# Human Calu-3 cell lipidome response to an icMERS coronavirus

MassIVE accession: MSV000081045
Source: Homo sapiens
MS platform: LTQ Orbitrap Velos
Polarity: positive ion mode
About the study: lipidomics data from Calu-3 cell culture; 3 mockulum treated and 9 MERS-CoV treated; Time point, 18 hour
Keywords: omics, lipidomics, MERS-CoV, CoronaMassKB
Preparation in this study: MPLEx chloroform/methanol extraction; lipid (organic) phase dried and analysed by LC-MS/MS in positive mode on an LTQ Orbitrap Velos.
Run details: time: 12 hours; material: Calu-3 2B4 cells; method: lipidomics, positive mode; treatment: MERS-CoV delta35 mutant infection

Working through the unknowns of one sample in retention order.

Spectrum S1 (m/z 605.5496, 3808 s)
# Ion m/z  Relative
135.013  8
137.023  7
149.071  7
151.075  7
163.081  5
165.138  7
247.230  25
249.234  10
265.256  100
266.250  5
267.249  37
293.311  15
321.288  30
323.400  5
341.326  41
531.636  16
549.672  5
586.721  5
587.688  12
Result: Tentative composition C39H73O4+.

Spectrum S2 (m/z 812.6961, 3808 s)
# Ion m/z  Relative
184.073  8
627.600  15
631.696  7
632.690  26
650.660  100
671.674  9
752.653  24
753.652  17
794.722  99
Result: Composition C48H94NO8+; not identified further. A better scan would help confirm this.

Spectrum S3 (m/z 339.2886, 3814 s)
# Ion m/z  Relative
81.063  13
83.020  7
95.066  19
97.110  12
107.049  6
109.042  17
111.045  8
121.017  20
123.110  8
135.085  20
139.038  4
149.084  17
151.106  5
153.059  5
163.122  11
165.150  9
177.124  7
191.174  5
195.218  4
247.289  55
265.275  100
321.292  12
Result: Composition C21H39O3+; not identified further. A better scan would help confirm this. Much of the strong signal is not assigned to this ion.

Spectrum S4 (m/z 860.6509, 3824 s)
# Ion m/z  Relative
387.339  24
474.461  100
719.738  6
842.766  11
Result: Composition C51H91NO7P+; not identified further. A better scan would help confirm this.

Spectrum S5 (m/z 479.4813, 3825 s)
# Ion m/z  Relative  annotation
95.085  31  C7H11+
97.101  22  C7H13+
103.075  6  C5H11O2+
109.101  24  C8H13+
111.117  14  C8H15+
121.101  6  C9H13+
123.117  15  C9H15+
125.096  7  C8H13O+
125.133  5  C9H17+
135.117  9  C10H15+
137.133  8  C10H17+
139.112  9  C9H15O+
149.133  9  C11H17+
153.128  8  C10H17O+
163.148  7  C12H19+
167.143  7  C11H19O+
177.164  6  C13H21+
181.159  5  C12H21O+
405.410  5  C28H53O+
425.437  79  C28H57O2+
426.440  21
479.485  100  C32H63O2+ (precursor)
Result: Tentative composition C32H63O2+.

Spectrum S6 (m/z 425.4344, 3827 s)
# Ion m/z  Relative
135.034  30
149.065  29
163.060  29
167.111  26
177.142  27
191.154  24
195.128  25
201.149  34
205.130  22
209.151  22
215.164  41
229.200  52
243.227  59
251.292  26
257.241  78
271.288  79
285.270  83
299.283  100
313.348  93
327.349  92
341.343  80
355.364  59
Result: Tentative composition C28H57O2+. Much of the strong signal is not assigned to this ion.

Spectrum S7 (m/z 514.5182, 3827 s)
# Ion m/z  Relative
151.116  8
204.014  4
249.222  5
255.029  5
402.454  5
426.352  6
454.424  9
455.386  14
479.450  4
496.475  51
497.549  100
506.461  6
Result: Tentative composition C32H68NO3+. A better scan would help confirm this. Much of the strong signal is not assigned to this ion.

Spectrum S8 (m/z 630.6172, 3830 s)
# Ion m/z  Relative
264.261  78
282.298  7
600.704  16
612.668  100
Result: Tentative composition C42H80NO2+. Much of the strong signal is not assigned to this ion.

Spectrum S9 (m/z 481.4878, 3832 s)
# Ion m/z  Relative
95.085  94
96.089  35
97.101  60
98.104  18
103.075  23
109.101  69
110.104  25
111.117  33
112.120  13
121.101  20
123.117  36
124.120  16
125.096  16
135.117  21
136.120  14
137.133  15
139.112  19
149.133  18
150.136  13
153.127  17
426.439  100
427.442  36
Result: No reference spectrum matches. No confident formula. By mass alone: 153.127 C10H17O+, 149.133 C11H17+, 139.112 C9H15O+, 137.133 C10H17+, 135.117 C10H15+, 125.096 C8H13O+, 123.117 C9H15+, 121.101 C9H13+, 111.117 C8H15+, 109.101 C8H13+, 103.075 C5H11O2+, 97.101 C7H13+, 95.085 C7H11+.

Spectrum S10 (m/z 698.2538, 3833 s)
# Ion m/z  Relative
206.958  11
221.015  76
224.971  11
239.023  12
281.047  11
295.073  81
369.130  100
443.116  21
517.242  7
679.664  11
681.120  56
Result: Likely siloxane background ion. A better scan would help confirm this.

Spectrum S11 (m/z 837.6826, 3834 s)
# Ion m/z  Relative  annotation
146.982  11  C2H5NaO4P+
654.616  100
778.609  44  C44H86NNaO6P+
Result: Probably SM 42:1;O2, C47H95N2O6P, as [M+Na]+.

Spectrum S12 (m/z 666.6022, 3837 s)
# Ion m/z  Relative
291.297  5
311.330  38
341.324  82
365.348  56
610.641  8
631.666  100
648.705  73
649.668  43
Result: Composition C41H80NO5+; not identified further. A better scan would help confirm this. Much of the strong signal is not assigned to this ion.

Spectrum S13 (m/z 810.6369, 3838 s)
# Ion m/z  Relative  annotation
93.070  13  C7H9+
95.085  36  C7H11+
97.101  12  C7H13+
105.070  8  C8H9+
107.085  14  C8H11+
109.101  23  C8H13+
119.085  9  C9H11+
121.101  17  C9H13+
123.117  12  C9H15+
133.101  11  C10H13+
135.117  12  C10H15+
146.982  67
184.073  100  C5H15NO4P+
252.268  11  C17H34N+
264.268  63  C18H34N+
294.315  14  C20H40N+
337.274  83  C21H37O3+
339.288  11  C21H39O3+
376.394  32  C26H50N+
419.352  27  C27H47O3+
474.371  15  C26H53NO4P+
605.546  11
Result: Tentative composition C47H89NO7P+.

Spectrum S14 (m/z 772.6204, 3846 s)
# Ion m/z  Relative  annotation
183.980  86
353.259  5
364.255  14
367.389  9
378.269  78
381.342  31
392.291  100  C20H43NO4P+
395.355  26  C28H45N+•
406.325  32
420.353  19
434.359  15
460.346  29
474.405  5
504.480  5
617.616  4
631.650  11
712.642  11
713.670  5
729.575  4
754.087  5
754.730  36
Result: Tentative composition C44H87NO7P+. Class: Glycerophospholipids.

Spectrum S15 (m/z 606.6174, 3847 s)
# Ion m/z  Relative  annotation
266.285  100  C18H36N+
267.288  43
284.295  16  C18H38NO+
285.299  7
340.358  29  C22H46NO+
341.361  16
588.608  26  C40H78NO+
589.612  51
Result: Likely formula C40H79NO2 ([M+H]+, ion C40H80NO2+).
Candidates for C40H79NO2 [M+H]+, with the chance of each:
- N-[(E,2S,3R)-3-hydroxyoctadec-4-en-2-yl]docosanamide, CCCCCCCCCCCCCC=CC(O)C(C)NC(=O)CCCCCCCCCCCCCCCCCCCCC, p=0.30
- other, p=0.70

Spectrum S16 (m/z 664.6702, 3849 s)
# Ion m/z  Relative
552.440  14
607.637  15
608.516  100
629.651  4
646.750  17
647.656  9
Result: Likely inorganic or metal-containing ion.

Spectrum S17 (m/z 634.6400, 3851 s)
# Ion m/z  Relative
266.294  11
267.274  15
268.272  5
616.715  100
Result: Tentative composition C42H82NO2+. What was isolated is the M+2 isotope of that ion.

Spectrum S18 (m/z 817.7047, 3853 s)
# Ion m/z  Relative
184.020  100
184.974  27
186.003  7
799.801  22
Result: Tentative composition C47H96N2O6P+. What was isolated is the M+2 isotope of that ion.

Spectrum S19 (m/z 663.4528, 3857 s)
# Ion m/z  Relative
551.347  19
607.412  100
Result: Composition C42H64O4P+; not identified further. A better scan would help confirm this.

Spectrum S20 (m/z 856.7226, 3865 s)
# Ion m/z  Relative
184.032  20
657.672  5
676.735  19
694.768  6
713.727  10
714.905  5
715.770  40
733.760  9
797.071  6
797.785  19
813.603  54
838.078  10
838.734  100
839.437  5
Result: Tentative composition C50H98NO9+. A better scan would help confirm this. Much of the strong signal is not assigned to this ion.

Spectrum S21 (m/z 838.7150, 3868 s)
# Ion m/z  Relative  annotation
146.982  4
184.074  8
280.300  23  C19H38N+
281.303  15
292.300  100  C20H38N+
293.303  71
310.311  10  C20H40NO+
311.314  7
656.629  14
659.653  16
661.670  8
780.622  6
Result: A weak lead: HexCer 44:2;O2, C50H95NO8, [M+H]+.

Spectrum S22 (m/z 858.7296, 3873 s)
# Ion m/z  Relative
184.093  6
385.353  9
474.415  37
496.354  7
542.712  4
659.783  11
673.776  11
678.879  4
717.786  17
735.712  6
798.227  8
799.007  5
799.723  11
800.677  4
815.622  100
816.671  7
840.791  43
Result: Tentative composition C50H98NO9+. What was isolated is the M+2 isotope of that ion.
